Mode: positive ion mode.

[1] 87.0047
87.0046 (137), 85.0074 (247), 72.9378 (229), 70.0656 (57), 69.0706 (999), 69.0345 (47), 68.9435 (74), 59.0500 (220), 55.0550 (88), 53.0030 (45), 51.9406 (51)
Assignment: Unknown. It comes off at 15.3 min.

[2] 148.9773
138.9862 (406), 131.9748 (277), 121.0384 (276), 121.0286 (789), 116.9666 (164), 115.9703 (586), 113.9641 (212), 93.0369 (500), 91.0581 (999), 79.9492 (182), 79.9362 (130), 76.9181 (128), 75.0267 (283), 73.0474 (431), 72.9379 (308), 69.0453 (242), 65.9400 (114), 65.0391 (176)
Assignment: Unknown. It comes off at 15.2 min.

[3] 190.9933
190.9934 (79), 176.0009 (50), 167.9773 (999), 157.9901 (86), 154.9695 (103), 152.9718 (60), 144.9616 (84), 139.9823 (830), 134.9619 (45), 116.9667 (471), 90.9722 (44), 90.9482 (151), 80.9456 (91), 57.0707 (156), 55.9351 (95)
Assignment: Reads as inorganic or metal-containing ion. (p = 0.80). It comes off at 15.2 min.

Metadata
MS platform: Q Exactive HF
Run type: pooled QC
Study: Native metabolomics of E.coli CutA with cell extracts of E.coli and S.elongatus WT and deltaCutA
